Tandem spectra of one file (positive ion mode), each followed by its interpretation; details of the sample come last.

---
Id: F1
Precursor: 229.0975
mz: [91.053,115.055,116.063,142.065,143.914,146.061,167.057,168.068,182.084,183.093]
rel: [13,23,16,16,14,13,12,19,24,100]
Ion formula C13H13N2O2+; adduct and structure open. A better scan would help confirm this. It comes off at 3.1 min.

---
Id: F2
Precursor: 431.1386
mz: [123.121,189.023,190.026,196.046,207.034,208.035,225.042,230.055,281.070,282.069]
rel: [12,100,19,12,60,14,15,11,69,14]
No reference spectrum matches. No formula scored well. It comes off at 4.3 min.

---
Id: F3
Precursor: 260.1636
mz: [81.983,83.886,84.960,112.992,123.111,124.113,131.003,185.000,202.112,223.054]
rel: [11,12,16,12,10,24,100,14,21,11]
Tentative composition C16H22NO2+. A better scan would help confirm this. Some main peaks are unassigned, so the spectrum may be mixed. It comes off at 5.3 min.

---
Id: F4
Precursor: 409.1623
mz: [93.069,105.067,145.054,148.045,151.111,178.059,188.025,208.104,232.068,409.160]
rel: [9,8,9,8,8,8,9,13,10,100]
Tentative composition C22H26NaO6+. A better scan would help confirm this. It comes off at 5.4 min.

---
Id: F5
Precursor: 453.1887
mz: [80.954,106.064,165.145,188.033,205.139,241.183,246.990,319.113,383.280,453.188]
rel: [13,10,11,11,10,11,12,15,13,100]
Tentative composition C24H30NaO7+. A better scan would help confirm this. It comes off at 5.8 min.

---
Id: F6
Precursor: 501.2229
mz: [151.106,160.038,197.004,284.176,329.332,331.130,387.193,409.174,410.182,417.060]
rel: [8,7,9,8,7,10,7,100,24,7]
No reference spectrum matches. No formula scored well. It comes off at 6.0 min.

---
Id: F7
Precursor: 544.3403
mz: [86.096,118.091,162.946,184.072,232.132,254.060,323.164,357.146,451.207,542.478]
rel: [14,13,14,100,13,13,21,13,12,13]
ion: ["C5H12N+",null,null,"C5H15NO4P+","C14H18NO2+",null,"C14H28O6P+","C17H26O6P+",null,null]
Ion C28H51NO7P+, likely [M+H]+ of C28H50NO7P; structure open. Estimated probability 0.77. It comes off at 6.5 min.

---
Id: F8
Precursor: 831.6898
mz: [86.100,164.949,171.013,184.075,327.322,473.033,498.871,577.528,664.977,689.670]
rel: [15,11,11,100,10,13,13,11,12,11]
Likely the lipid SM 42:0;O4 (C47H97N2O8P, [M+H-H2O]+). A better scan would help confirm this. Estimated probability 0.70. It comes off at 6.9 min.

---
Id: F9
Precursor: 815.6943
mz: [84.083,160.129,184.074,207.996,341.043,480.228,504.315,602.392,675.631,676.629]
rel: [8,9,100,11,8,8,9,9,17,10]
ion: [null,null,"C5H15NO4P+",null,null,null,null,null,null,null]
A weak lead: SM 42:1;O2, C47H95N2O6P, [M+H]+. Estimated probability 0.57. It comes off at 7.2 min.

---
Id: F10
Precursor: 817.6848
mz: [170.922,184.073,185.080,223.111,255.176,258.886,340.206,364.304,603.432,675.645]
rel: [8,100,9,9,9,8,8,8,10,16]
ion: [null,"C5H15NO4P+","C9H13O4+",null,"C18H23O+",null,null,null,null,null]
Tentative composition C46H94N2O7P+. A better scan would help confirm this. Estimated probability 0.86. It comes off at 7.3 min.

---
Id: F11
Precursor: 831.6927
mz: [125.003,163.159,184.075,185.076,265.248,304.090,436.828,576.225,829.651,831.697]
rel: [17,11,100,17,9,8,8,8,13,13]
Ion C47H96N2O7P+, likely [M+NH4]+ of C47H92NO7P; structure open. Estimated probability 0.74. It comes off at 7.5 min.

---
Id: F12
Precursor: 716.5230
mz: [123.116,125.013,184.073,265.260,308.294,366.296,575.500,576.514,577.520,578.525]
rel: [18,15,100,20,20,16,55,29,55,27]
ion: ["C9H15+",null,"C5H15NO4P+",null,"C20H38NO+",null,"C37H67O4+","C33H71NO4P+","C37H69O4+",null]
Tentative composition C39H75NO8P+. Class: Glycerophospholipids. Estimated probability 0.89. It comes off at 7.7 min.

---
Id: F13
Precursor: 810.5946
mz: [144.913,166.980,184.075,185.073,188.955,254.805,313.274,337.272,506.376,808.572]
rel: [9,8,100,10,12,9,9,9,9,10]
ion: [null,null,null,null,null,null,"C19H37O3+","C21H37O3+","C30H53NO3P+",null]
A weak lead: PC 38:4, C46H84NO8P, [M+H]+. A better scan would help confirm this. Estimated probability 0.70. It comes off at 7.8 min.

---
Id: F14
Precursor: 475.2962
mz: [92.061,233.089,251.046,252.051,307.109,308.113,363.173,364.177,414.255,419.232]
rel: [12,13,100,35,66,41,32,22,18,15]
ion: [null,null,"C12H12O4P+",null,"C16H20O4P+",null,"C20H28O4P+",null,null,"C24H36O4P+ loss of C4H8"]
Ion C28H44O4P+, likely [M+H]+ of C28H43O4P; structure open. Class: Organic phosphoric acids and derivatives. Estimated probability 0.76. It comes off at 8.2 min.
Possible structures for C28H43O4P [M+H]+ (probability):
  CC(C)(C)CC(C)(C)c1ccc(OP(=O)(O)Oc2ccc(C(C)(C)CC(C)(C)C)cc2)cc1, p=0.29
  bis(2,4-ditert-butylphenyl) hydrogen phosphate, CC(C)(C)c1ccc(OP(=O)(O)Oc2ccc(C(C)(C)C)cc2C(C)(C)C)c(C(C)(C)C)c1, p=0.11
  bis(4-octylphenyl) hydrogen phosphate, CCCCCCCCc1ccc(OP(=O)(O)Oc2ccc(CCCCCCCC)cc2)cc1, p=0.08
  something else, p=0.52

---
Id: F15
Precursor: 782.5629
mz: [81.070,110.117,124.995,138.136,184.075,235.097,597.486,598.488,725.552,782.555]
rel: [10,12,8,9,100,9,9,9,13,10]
ion: ["C6H9+",null,null,null,null,"C13H15O4+",null,null,"C42H78O7P+ loss of C2H3NO",null]
Likely the lipid PC 36:4 (C44H80NO8P, [M+H]+). A better scan would help confirm this. Estimated probability 0.86. It comes off at 8.2 min.

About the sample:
Organism listed for the study: Homo sapiens
Acquired on: maXis
Preparation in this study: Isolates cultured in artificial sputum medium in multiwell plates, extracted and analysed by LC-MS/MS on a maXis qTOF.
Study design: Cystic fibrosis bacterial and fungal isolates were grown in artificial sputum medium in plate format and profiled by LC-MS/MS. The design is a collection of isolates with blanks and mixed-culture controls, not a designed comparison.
Medium: artificial sputum medium
Material: culture
Study: CF Strains ASM Media
